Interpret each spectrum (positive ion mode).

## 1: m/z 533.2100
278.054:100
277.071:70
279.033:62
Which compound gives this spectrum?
Formula candidates: C21H33N4O12+ (score 0.10, explains 91%). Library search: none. Retention time: 2.7 min.

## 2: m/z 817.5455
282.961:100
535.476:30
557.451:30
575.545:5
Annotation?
Ion formula probably C48H73N4O7+. Another ion of the same compound would help confirm this. Much of the strong signal is not assigned to this ion. Retention time: 13.5 min.

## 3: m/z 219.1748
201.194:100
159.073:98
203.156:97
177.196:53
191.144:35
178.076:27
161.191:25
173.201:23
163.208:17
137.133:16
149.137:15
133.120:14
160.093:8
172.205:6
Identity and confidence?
Mass differences fit C2H4 to 191.144. Small ions: 137.133 C10H17+. Formula: undetermined. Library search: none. Retention time: 19.8 min.

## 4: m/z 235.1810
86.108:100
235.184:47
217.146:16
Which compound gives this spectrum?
Ion formula probably C14H23N2O+. Retention time: 4.7 min.

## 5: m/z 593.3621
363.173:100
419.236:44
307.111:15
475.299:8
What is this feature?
Formula candidates: C33H54O7P+ (score 0.22, explains 100%). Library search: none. Retention time: 9.4 min.

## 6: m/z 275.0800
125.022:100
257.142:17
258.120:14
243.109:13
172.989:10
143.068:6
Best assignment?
Ion formula C15H12N2NaO2+; adduct and structure open. Another ion of the same compound would help confirm this. Retention time: 2.9 min.

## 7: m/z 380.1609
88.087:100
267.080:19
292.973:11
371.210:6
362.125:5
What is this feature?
Small ions: 88.087 C3H10N3+. Formula candidates: C21H22N3O4+ (score 0.55, explains 52%). If right, neutral C21H21N3O4, [M+H]+. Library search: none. Retention time: 2.4 min.

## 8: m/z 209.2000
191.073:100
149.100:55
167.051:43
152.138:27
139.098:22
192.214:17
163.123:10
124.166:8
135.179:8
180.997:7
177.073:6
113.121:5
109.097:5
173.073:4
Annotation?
Formula: undetermined. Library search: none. Retention time: 15.5 min.

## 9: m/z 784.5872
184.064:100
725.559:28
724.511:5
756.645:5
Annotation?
Ion formula probably C44H83NO8P+. Class: Glycerophospholipids. A better scan would help confirm this. Confidence 0.82. Retention time: 20.0 min.

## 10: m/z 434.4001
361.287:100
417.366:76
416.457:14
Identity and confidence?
Ion formula probably C28H52NO2+. A better scan would help confirm this. Much of the strong signal is not assigned to this ion. Retention time: 20.6 min.

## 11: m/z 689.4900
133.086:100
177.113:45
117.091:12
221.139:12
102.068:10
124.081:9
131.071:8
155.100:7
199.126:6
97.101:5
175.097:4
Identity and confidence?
Small ions: 133.086 C6H13O3+, 131.071 C6H11O3+, 117.091 C6H13O2+, 97.101 C7H13+. Often a marker: 133.086 (polyethylene glycol unit); isomers are possible. Formula: undetermined. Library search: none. Retention time: 8.4 min.

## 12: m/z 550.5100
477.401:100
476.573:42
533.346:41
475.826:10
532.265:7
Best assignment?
Ion formula probably C35H66NO3+. The selected precursor is its M+2 isotope peak. Retention time: 23.2 min.

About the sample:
Acquired on: LTQ Velos ETD
Study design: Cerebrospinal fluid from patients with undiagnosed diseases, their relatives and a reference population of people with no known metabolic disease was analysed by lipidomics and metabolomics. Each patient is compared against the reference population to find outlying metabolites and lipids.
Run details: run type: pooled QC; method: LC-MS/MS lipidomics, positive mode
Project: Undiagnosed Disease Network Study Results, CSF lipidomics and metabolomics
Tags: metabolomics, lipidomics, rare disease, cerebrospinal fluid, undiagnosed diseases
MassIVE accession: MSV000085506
